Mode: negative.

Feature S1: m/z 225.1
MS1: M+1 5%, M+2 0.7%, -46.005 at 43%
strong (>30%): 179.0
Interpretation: Tentative composition C7H13O8-. Estimated probability 0.62. RT 683 s. CE 35.

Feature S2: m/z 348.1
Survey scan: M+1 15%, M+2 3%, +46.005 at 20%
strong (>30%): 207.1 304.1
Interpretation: Tentatively Ampicillin, CC1(C)SC2C(NC(=O)C(N)c3ccccc3)C(=O)N2C1C(=O)O or a related isomer (C16H19N3O4S, [M-H]-). This scan alone may not settle the call. Estimated probability 0.56. RT 682 s. CE 35.
Ranked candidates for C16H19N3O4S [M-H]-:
  Ampicillin, CC1(C)SC2C(NC(=O)C(N)c3ccccc3)C(=O)N2C1C(=O)O (0.56)
  CC1(C)SC2CN(NC(=O)Cc3ccccc3)C(=O)N2C1C(=O)O (0.06)
  Penicillin T, CC1(C)SC2C(NC(=O)Cc3ccc(N)cc3)C(=O)N2C1C(=O)O (0.06)
  cephradine, CC1=C(C(=O)O)N2C(=O)C(NC(=O)C(N)C3=CCC=CC3)C2SC1 (0.04)
  none of these (0.28)

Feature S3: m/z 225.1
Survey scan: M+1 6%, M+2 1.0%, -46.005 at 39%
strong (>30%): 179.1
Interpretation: The ion is C7H13O8-. This scan alone may not settle the call. RT 692 s. CE 35.

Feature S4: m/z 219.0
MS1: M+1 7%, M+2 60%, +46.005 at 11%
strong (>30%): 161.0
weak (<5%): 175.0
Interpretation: Likely inorganic or metal-containing ion. Estimated probability 0.65. RT 690 s. CE 35.

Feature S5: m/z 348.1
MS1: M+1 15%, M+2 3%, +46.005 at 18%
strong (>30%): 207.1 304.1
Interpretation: Tentatively Ampicillin, CC1(C)SC2C(NC(=O)C(N)c3ccccc3)C(=O)N2C1C(=O)O or a related isomer (C16H19N3O4S, [M-H]-). This scan alone may not settle the call. Estimated probability 0.56. RT 683 s. CE 35.
Ranked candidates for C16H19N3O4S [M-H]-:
  Ampicillin, CC1(C)SC2C(NC(=O)C(N)c3ccccc3)C(=O)N2C1C(=O)O (0.56)
  CC1(C)SC2CN(NC(=O)Cc3ccccc3)C(=O)N2C1C(=O)O (0.03)
  CC1(C(=O)O)CSC2C(NC(=O)C(N)c3ccccc3)C(=O)N2C1 (0.03)
  none of these (0.38)

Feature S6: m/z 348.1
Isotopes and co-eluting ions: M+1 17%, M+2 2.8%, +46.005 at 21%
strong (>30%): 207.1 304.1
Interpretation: Tentative composition C16H18N3O4S-. This scan alone may not settle the call. RT 690 s. CE 35.

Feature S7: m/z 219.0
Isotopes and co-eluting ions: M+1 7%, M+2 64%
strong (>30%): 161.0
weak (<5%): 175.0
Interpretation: The ion is C8H5Cl2O3-. This scan alone may not settle the call. RT 683 s. CE 35.

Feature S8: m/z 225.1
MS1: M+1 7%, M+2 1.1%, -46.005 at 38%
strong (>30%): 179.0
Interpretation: The ion is C7H13O8-. This scan alone may not settle the call. Estimated probability 0.97. RT 690 s. CE 35.

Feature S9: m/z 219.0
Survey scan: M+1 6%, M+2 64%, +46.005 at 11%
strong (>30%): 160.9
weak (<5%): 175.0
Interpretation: The ion is C8H5Cl2O3-. This scan alone may not settle the call. RT 687 s. CE 35.

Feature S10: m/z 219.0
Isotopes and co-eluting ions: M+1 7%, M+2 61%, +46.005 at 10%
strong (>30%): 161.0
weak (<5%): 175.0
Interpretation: The ion is C8H5Cl2O3-. RT 678 s. CE 35.

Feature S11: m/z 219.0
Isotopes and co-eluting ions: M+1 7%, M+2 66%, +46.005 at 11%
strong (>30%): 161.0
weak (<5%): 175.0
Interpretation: Tentative composition C8H5Cl2O3-. RT 701 s. CE 35.

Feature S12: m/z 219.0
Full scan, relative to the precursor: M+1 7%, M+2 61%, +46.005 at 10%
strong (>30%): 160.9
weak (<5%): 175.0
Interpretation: Tentative composition C8H5Cl2O3-. This scan alone may not settle the call. RT 680 s. CE 35.

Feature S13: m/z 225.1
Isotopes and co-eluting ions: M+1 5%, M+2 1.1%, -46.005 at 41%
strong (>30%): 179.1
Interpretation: Tentative composition C7H13O8-. This scan alone may not settle the call. RT 701 s. CE 35.

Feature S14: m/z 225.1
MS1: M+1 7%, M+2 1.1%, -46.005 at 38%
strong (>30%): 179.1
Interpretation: Tentative composition C7H13O8-. This scan alone may not settle the call. RT 699 s. CE 35.

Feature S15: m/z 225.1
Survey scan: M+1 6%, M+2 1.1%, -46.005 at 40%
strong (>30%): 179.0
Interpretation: The ion is C7H13O8-. This scan alone may not settle the call. RT 679 s. CE 35.

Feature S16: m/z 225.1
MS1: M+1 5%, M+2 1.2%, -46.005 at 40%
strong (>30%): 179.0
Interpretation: The ion is C7H13O8-. This scan alone may not settle the call. RT 694 s. CE 35.

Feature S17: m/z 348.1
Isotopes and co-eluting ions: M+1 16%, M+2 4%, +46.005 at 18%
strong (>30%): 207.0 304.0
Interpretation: Tentatively Ampicillin, CC1(C)SC2C(NC(=O)C(N)c3ccccc3)C(=O)N2C1C(=O)O or a related isomer (C16H19N3O4S, [M-H]-). This scan alone may not settle the call. Estimated probability 0.68. RT 694 s. CE 35.
Ranked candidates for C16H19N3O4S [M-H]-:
  Ampicillin, CC1(C)SC2C(NC(=O)C(N)c3ccccc3)C(=O)N2C1C(=O)O (0.68)
  Penicillin T, CC1(C)SC2C(NC(=O)Cc3ccc(N)cc3)C(=O)N2C1C(=O)O (0.03)
  none of these (0.29)

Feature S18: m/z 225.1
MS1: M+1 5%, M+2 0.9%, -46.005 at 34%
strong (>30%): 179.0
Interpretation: The ion is C7H13O8-. This scan alone may not settle the call. RT 681 s. CE 35.

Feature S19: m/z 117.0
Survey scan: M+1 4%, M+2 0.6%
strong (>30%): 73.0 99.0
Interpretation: Tentative composition C4H5O4-. Estimated probability 0.56. RT 703 s. CE 35.
Ranked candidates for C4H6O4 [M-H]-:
  2-hydroxy-4-oxobutanoic acid, O=CCC(O)C(=O)O (0.14)
  4-hydroxyoxetane-2-carboxylic acid, O=C(O)C1CC(O)O1 (0.11)
  2,2-dihydroxybutanedial, O=CCC(O)(O)C=O (0.04)
  Succinic acid, O=C(O)CCC(=O)O (0.03)
  none of these (0.68)

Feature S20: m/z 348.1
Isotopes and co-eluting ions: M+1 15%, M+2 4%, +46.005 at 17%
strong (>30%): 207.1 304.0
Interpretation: Tentatively Ampicillin, CC1(C)SC2C(NC(=O)C(N)c3ccccc3)C(=O)N2C1C(=O)O or a related isomer (C16H19N3O4S, [M-H]-). This scan alone may not settle the call. Estimated probability 0.68. RT 687 s. CE 35.
Ranked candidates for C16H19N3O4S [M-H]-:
  Ampicillin, CC1(C)SC2C(NC(=O)C(N)c3ccccc3)C(=O)N2C1C(=O)O (0.68)
  Penicillin T, CC1(C)SC2C(NC(=O)Cc3ccc(N)cc3)C(=O)N2C1C(=O)O (0.03)
  none of these (0.29)

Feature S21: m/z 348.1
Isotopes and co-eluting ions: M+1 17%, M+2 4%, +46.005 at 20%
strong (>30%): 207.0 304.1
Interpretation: Tentative composition C16H18N3O4S-. This scan alone may not settle the call. RT 678 s. CE 35.

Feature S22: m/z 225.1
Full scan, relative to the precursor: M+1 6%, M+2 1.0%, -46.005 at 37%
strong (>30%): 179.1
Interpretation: Tentative composition C7H13O8-. This scan alone may not settle the call. RT 703 s. CE 35.

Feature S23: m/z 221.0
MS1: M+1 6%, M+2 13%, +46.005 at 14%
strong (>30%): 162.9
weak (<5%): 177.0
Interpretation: The ion is C8H5Cl2O3-. The selected precursor is its M+2 isotope peak. RT 682 s. CE 35.

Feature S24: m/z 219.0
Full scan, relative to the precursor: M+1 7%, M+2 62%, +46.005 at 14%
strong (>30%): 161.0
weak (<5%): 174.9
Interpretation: Tentative composition C8H5Cl2O3-. RT 681 s. CE 35.

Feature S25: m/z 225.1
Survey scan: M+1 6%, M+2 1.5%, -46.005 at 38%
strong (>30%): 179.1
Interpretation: The ion is C7H13O8-. This scan alone may not settle the call. RT 696 s. CE 35.

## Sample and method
Listed for the study as a whole: Jatropha curcas, blank sample
Acquired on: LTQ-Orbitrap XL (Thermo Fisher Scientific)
Sample metadata: isolate: KDRI2022_SE15_JC0001; organism: Jatropha curcas; dev stage: stage 1 (female flower-buds); tissue: fruit
Project: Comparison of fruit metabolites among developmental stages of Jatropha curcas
